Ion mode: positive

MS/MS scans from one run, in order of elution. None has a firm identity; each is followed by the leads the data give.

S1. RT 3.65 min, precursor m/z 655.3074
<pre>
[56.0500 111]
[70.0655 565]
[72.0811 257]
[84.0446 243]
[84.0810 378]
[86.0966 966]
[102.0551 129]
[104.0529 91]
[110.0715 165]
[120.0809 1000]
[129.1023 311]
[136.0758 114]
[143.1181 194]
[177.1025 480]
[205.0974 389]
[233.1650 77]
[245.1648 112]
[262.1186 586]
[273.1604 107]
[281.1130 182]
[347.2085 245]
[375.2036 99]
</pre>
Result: [M+H]+ of C32H42N6O9; a weak lead is CC(C)CC(NC(=O)CNC(=O)C(Cc1ccccc1)NC(=O)CN)C(=O)NC(Cc1ccccc1)C(=O)NC(CC(=O)O)C(=O)O or something close to it. Likely class: Polypeptides. Estimated probability 0.52.
Peak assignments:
  56.0500 C3H6N+
  70.0655 C4H8N+
  72.0811 C4H10N+
  84.0446 C4H6NO+
  84.0810 C5H10N+
  86.0966 C5H12N+
  102.0551 C4H8NO2+
  110.0715 C5H8N3+
  120.0809 C8H10N+
  129.1023 C6H13N2O+
  136.0758 C8H10NO+
  143.1181 C7H15N2O+
  177.1025 C10H13N2O+
  205.0974 C11H13N2O2+
  233.1650 C14H21N2O+
  245.1648 C15H21N2O+
  262.1186 C13H16N3O3+
  273.1604 C16H21N2O2+
  281.1130 C13H17N2O5+
Ranked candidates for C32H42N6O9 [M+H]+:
  CC(C)CC(NC(=O)CNC(=O)C(Cc1ccccc1)NC(=O)CN)C(=O)NC(Cc1ccccc1)C(=O)NC(CC(=O)O)C(=O)O 0.35
  CCC(C)C(NC(=O)CNC(=O)C(Cc1ccccc1)NC(=O)CN)C(=O)NC(Cc1ccccc1)C(=O)NC(CC(=O)O)C(=O)O (in silico) 0.03
  none of these 0.62

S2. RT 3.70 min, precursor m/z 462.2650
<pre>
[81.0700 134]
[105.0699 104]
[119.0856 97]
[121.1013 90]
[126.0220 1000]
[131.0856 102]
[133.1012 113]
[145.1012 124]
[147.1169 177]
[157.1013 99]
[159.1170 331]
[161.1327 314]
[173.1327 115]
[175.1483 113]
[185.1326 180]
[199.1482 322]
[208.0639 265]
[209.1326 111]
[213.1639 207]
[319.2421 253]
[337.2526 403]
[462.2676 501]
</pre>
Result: Tentative composition C26H40NO4S+. Estimated probability 0.64.
Peak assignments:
  81.0700 C6H9+
  105.0699 C8H9+
  119.0856 C9H11+
  121.1013 C9H13+
  126.0220 C2H8NO3S+
  131.0856 C10H11+
  133.1012 C10H13+
  145.1012 C11H13+
  147.1169 C11H15+
  157.1013 C12H13+
  159.1170 C12H15+
  161.1327 C12H17+
  173.1327 C13H17+
  175.1483 C13H19+
  185.1326 C14H17+
  199.1482 C15H19+
  208.0639 C7H14NO4S+
  209.1326 C16H17+
  213.1639 C16H21+
  319.2421 C24H31+
  337.2526 C24H33O+
  462.2676 C26H40NO4S+ precursor

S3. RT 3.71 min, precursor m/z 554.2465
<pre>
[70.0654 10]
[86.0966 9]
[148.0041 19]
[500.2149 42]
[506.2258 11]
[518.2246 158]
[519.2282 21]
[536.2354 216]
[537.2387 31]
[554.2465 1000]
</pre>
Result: Mass differences fit H2O to 536.2354, 2 H2O to 518.2246, 3 H2O to 500.2149. Formula candidates: C30H34F2N3O5+ (score 0.17, explains 90%); C27H35F3N3O6+ (score 0.11, explains 90%).

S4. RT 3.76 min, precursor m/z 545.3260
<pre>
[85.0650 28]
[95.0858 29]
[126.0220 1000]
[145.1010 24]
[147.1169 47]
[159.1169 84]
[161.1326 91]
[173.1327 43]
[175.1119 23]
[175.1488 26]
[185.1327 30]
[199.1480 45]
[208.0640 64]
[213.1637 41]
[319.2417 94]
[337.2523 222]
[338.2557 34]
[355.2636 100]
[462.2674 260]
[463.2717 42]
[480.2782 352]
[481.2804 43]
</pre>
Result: Tentative composition C27H49N2O7S+. Estimated probability 0.55.
Peak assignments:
  126.0220 C2H8NO3S+
  147.1169 C11H15+
  159.1169 C12H15+
  161.1326 C12H17+
  173.1327 C13H17+
  199.1480 C15H19+
  208.0640 C7H14NO4S+
  213.1637 C16H21+
  355.2636 C24H35O2+
  462.2674 C26H40NO4S+ (loss of CH9NO3)
  480.2782 C26H42NO5S+ (loss of CH7NO2)

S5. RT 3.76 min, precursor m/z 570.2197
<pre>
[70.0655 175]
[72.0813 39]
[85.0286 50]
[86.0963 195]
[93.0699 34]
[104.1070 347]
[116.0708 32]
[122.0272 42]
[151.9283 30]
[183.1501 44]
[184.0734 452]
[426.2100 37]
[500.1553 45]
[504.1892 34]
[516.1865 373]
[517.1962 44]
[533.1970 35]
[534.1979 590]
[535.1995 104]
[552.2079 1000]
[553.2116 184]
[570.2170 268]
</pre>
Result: Mass differences fit H2O to 552.2079, 2 H2O to 534.1979, 3 H2O to 516.1865. By mass alone: 104.1070 C5H14NO+, 86.0963 C5H12N+, 70.0655 C4H8N+. Possible markers: 104.1070 (choline), 70.0655 (proline immonium). Formula candidates: C30H34ClFN3O5+ (score 0.17, explains 95%).

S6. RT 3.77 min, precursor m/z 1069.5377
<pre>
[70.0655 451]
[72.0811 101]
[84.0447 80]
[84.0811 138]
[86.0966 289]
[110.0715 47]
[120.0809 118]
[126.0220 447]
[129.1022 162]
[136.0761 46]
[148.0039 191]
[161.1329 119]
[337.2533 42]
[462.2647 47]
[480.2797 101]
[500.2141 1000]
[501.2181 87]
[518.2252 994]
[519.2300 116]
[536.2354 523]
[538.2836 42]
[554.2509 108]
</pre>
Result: By mass alone: 161.1329 C12H17+, 120.0809 C8H10N+, 86.0966 C5H12N+, 84.0811 C5H10N+, 84.0447 C4H6NO+, 72.0811 C4H10N+, 70.0655 C4H8N+. Possible markers: 86.0966 (leucine or isoleucine immonium), 70.0655 (proline immonium).

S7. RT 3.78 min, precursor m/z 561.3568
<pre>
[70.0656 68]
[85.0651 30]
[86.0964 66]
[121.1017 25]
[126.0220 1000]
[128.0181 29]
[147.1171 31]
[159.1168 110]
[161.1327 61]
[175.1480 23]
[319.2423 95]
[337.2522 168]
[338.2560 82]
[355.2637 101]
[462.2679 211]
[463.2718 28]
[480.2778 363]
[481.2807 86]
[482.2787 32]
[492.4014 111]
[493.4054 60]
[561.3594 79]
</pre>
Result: Tentative composition C28H53N2O7S+. Likely class: Steroids and steroid derivatives. Estimated probability 0.68.
Peak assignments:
  70.0656 C4H8N+
  86.0964 C5H12N+
  126.0220 C2H8NO3S+
  159.1168 C12H15+
  161.1327 C12H17+
  319.2423 C16H35N2O2S+
  337.2522 C16H37N2O3S+
  462.2679 C26H40NO4S+ (loss of C2H13NO3)
  480.2778 C26H42NO5S+ (loss of C2H11NO2)
  561.3594 C28H53N2O7S+ precursor
Ranked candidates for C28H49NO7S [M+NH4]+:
  CCC1C(O)C2C3CCC(C(C)CCC(=O)NCCS(=O)(=O)O)C3(C)CC(O)C2C2(C)CCC(O)CC12 0.10
  COC1(OC)CCC2(C)C(CC(O)C3C2CCC2(C)C(C(C)CCC(=O)NCCS(=O)(=O)O)CCC32)C1 (in silico) 0.06
  none of these 0.84

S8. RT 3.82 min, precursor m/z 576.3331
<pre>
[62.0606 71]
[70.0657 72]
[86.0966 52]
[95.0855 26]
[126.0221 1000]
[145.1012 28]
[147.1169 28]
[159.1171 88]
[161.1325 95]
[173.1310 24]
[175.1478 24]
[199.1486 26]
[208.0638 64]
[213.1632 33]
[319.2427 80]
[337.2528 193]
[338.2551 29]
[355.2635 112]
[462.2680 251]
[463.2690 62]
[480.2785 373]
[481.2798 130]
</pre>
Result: By mass alone: 161.1325 C12H17+, 159.1171 C12H15+, 86.0966 C5H12N+, 70.0657 C4H8N+, 62.0606 C2H8NO+. Formula candidates: C32H50NO6S+ (score 0.14, explains 100%).

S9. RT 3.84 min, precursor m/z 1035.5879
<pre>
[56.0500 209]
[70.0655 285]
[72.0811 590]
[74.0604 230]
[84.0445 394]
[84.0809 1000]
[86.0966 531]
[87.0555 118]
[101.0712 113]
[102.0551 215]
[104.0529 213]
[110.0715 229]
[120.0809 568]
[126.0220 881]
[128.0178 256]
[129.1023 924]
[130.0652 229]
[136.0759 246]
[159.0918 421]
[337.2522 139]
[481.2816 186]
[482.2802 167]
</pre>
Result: By mass alone: 159.0918 C10H11N2+, 136.0759 C8H10NO+, 130.0652 C9H8N+, 120.0809 C8H10N+, 102.0551 C4H8NO2+, 101.0712 C4H9N2O+, 87.0555 C3H7N2O+, 86.0966 C5H12N+, 84.0809 C5H10N+, 84.0445 C4H6NO+, 74.0604 C3H8NO+, 72.0811 C4H10N+, 70.0655 C4H8N+, 56.0500 C3H6N+. Possible markers: 159.0918 (tryptophan immonium), 136.0759 (tyrosine immonium), 130.0652 (indole methylene).

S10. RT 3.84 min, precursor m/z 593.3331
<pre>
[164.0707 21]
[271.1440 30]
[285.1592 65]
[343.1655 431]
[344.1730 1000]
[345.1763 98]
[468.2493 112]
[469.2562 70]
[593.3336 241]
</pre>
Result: Likely formula C33H44N4O6 ([M+H]+, ion C33H45N4O6+). Likely class: Tetrapyrroles and derivatives. Estimated probability 0.74.
Peak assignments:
  285.1592 C17H21N2O2+
  343.1655 C19H23N2O4+
  344.1730 C19H24N2O4+•
  468.2493 C26H34N3O5+
  593.3336 C33H45N4O6+ precursor
Ranked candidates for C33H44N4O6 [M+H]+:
  CCC1=C(C)C(Cc2[nH]c(C=C3N=C(CC4NC(=O)C(C)C4CC)C(C)=C3CCC(=O)O)c(CCC(=O)O)c2C)NC1=O (in silico) 0.16
  none of these 0.84

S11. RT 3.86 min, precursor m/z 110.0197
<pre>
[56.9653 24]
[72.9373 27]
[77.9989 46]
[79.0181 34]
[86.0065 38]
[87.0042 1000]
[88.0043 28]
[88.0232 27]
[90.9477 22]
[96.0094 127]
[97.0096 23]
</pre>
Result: Probably not a sample metabolite as such: magnesium adduct ion, MgC2H4N3O+. Estimated probability 0.92.

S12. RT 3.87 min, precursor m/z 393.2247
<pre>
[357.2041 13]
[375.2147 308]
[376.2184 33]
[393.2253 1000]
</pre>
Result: [M+Na]+ of C20H34O6; best candidate, uncertain: 6-keto-PGF1a, CCCCCC(O)C=CC1C(O)CC(O)C1CC(=O)CCCCC(=O)O. Likely class: Fatty Acyls. Estimated probability 0.65.
Peak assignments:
  375.2147 C20H32NaO5+ (loss of H2O)
  393.2253 C20H34NaO6+ precursor
Ranked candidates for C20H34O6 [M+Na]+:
  6-keto-PGF1a, CCCCCC(O)C=CC1C(O)CC(O)C1CC(=O)CCCCC(=O)O 0.65
  TXB2, CCCCCC(O)C=CC1OC(O)CC(O)C1CC=CCCCC(=O)O 0.12
  19R-Hydroxy-PGE1, CC(O)CCCC(O)C=CC1C(O)CC(=O)C1CCCCCCC(=O)O 0.06
  none of these 0.17

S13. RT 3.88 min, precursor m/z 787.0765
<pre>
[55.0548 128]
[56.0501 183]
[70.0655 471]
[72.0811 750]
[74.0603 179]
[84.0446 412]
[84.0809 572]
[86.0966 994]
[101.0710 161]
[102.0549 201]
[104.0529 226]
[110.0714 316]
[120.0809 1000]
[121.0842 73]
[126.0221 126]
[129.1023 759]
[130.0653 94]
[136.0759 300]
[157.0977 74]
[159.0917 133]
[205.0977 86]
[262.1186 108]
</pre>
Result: By mass alone: 159.0917 C10H11N2+, 136.0759 C8H10NO+, 130.0653 C9H8N+, 120.0809 C8H10N+, 110.0714 C5H8N3+, 102.0549 C4H8NO2+, 101.0710 C4H9N2O+, 86.0966 C5H12N+, 84.0809 C5H10N+, 84.0446 C4H6NO+, 74.0603 C3H8NO+, 72.0811 C4H10N+, 70.0655 C4H8N+, 56.0501 C3H6N+, 55.0548 C4H7+. Possible markers: 136.0759 (tyrosine immonium), 120.0809 (phenylalanine immonium), 110.0714 (histidine immonium).

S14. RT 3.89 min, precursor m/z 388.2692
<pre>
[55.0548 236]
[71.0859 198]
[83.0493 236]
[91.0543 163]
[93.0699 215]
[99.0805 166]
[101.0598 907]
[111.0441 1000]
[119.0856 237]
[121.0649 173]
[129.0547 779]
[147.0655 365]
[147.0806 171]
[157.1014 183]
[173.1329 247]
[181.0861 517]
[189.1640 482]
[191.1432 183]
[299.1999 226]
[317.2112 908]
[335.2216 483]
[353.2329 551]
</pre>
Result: [M+NH4]+ of C20H34O6; best candidate, uncertain: 6-keto-PGF1a, CCCCCC(O)C=CC1C(O)CC(O)C1CC(=O)CCCCC(=O)O. Likely class: Fatty Acyls. Estimated probability 0.60.
Peak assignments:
  55.0548 C4H7+
  71.0859 C5H11+
  83.0493 C5H7O+
  91.0543 C7H7+
  93.0699 C7H9+
  99.0805 C6H11O+
  101.0598 C5H9O2+
  111.0441 C6H7O2+
  119.0856 C9H11+
  121.0649 C8H9O+
  129.0547 C6H9O3+
  147.0655 C6H11O4+
  147.0806 C10H11O+
  157.1014 C12H13+
  173.1329 C13H17+
  181.0861 C10H13O3+
  189.1640 C14H21+
  191.1432 C13H19O+
  299.1999 C20H27O2+ (loss of H11NO4)
  317.2112 C20H29O3+ (loss of H9NO3)
  335.2216 C20H31O4+ (loss of 2 H2O + NH3)
  353.2329 C20H33O5+ (loss of H2O + NH3)
Ranked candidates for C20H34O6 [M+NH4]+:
  6-keto-PGF1a, CCCCCC(O)C=CC1C(O)CC(O)C1CC(=O)CCCCC(=O)O 0.60
  CCCCCC(O)C=CC1C(O)CC2OC(C(O)CCCC(=O)O)CC21 0.05
  CCCCCC=CCC(O)C=CC(O)C1CC(O)C(CCCC(=O)O)O1 0.04
  none of these 0.31

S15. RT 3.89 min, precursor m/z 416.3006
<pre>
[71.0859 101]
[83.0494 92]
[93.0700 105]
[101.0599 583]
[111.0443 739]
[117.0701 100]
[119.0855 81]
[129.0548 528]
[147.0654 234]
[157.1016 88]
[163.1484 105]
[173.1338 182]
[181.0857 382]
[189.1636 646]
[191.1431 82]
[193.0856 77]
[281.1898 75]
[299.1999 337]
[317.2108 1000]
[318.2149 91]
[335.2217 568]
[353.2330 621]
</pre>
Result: Likely formula C22H38O6 ([M+NH4]+, ion C22H42NO6+). Estimated probability 0.81.
Peak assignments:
  71.0859 C5H11+
  83.0494 C5H7O+
  93.0700 C7H9+
  101.0599 C5H9O2+
  111.0443 C6H7O2+
  117.0701 C9H9+
  119.0855 C9H11+
  129.0548 C6H9O3+
  147.0654 C6H11O4+
  157.1016 C12H13+
  163.1484 C12H19+
  181.0857 C10H13O3+
  189.1636 C14H21+
  191.1431 C13H19O+
  193.0856 C11H13O3+
  299.1999 C20H27O2+
  317.2108 C20H29O3+ (loss of C2H13NO3)
  335.2217 C20H31O4+ (loss of C2H11NO2)
  353.2330 C20H33O5+ (loss of C2H9NO)

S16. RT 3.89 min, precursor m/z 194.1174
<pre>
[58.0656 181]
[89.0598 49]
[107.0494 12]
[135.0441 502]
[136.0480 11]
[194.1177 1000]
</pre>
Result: [M]+ of C11H16NO2; best candidate, uncertain: (4-carboxyphenyl)methyl-trimethylazanium, C[N+](C)(C)Cc1ccc(C(=O)O)cc1. Estimated probability 0.58.
Peak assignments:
  58.0656 C3H8N+
  135.0441 C8H7O2+ (loss of C3H9N)
  194.1177 C11H16NO2+ precursor
Ranked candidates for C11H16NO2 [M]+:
  (4-carboxyphenyl)methyl-trimethylazanium, C[N+](C)(C)Cc1ccc(C(=O)O)cc1 0.58
  (3-carboxyphenyl)methyl-trimethylazanium, C[N+](C)(C)Cc1cccc(C(=O)O)c1 0.06
  none of these 0.36

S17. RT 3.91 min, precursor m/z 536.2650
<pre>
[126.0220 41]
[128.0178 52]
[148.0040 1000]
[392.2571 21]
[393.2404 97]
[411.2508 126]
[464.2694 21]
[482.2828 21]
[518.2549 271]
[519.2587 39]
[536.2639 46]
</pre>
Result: [M+Na]+ of C26H43NO7S; a weak lead is CC(CCC(=O)NCCS(=O)(=O)O)C1CCC2C3C(O)CC4CC(O)CCC4(C)C3CC(=O)C12C or something close to it. Likely class: Steroids and steroid derivatives. Estimated probability 0.64.
Peak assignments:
  126.0220 C2H8NO3S+
  411.2508 C24H36NaO4+
  518.2549 C26H41NNaO6S+ (loss of H2O)
  536.2639 C26H43NNaO7S+ precursor

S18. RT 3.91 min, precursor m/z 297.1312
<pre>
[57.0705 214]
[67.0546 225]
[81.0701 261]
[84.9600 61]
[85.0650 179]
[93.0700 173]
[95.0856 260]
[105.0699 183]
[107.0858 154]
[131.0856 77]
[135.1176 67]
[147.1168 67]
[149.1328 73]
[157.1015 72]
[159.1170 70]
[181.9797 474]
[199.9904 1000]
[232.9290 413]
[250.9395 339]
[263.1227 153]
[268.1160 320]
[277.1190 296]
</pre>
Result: Tentative composition C13H22NaO6+. This ion alone may not settle the call. Some main peaks are unassigned, so the spectrum may be mixed.

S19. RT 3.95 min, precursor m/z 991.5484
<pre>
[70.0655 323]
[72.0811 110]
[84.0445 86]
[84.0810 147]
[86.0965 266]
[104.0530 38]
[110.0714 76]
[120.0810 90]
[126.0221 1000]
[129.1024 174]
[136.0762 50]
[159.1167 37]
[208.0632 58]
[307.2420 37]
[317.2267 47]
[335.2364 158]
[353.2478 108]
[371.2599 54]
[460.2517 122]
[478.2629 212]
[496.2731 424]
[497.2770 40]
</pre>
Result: By mass alone: 136.0762 C8H10NO+, 129.1024 C6H13N2O+, 120.0810 C8H10N+, 110.0714 C5H8N3+, 86.0965 C5H12N+, 84.0810 C5H10N+, 84.0445 C4H6NO+, 72.0811 C4H10N+, 70.0655 C4H8N+. Possible markers: 86.0965 (leucine or isoleucine immonium), 70.0655 (proline immonium).

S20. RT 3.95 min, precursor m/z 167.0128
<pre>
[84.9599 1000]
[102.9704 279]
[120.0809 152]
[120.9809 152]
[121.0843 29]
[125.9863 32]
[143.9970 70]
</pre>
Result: Probably not a sample metabolite as such: calcium adduct ion, CaC5H7N2O2+. Estimated probability 0.86.

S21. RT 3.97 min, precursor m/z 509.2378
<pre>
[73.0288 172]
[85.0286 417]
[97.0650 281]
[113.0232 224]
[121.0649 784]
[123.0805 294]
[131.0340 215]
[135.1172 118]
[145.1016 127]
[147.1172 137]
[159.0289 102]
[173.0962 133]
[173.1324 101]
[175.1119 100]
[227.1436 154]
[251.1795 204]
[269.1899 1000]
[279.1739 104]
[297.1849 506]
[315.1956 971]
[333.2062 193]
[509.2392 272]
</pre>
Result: Likely formula C26H36O10 ([M+H]+, ion C26H37O10+). Estimated probability 0.84.
Peak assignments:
  73.0288 C3H5O2+
  85.0286 C4H5O2+
  97.0650 C6H9O+
  113.0232 C5H5O3+
  121.0649 C8H9O+
  123.0805 C8H11O+
  131.0340 C5H7O4+
  135.1172 C10H15+
  145.1016 C11H13+
  147.1172 C11H15+
  159.0289 C6H7O5+
  173.0962 C12H13O+
  173.1324 C13H17+
  175.1119 C12H15O+
  227.1436 C16H19O+
  251.1795 C19H23+
  269.1899 C19H25O+
  279.1739 C20H23O+
  297.1849 C20H25O2+
  315.1956 C20H27O3+
  333.2062 C20H29O4+
  509.2392 C26H37O10+ precursor

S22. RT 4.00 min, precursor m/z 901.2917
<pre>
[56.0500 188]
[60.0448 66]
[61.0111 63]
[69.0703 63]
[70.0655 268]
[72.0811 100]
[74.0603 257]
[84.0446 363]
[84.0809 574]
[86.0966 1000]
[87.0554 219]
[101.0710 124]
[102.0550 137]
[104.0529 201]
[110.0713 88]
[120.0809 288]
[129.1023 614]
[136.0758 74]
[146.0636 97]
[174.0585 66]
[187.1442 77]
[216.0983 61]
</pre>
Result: By mass alone: 120.0809 C8H10N+, 110.0713 C5H8N3+, 102.0550 C4H8NO2+, 101.0710 C4H9N2O+, 87.0554 C3H7N2O+, 86.0966 C5H12N+, 84.0809 C5H10N+, 84.0446 C4H6NO+, 74.0603 C3H8NO+, 72.0811 C4H10N+, 70.0655 C4H8N+, 69.0703 C5H9+, 60.0448 C2H6NO+, 56.0500 C3H6N+. Possible markers: 120.0809 (phenylalanine immonium), 86.0966 (leucine or isoleucine immonium), 84.0809 (lysine or pipecolate immonium).
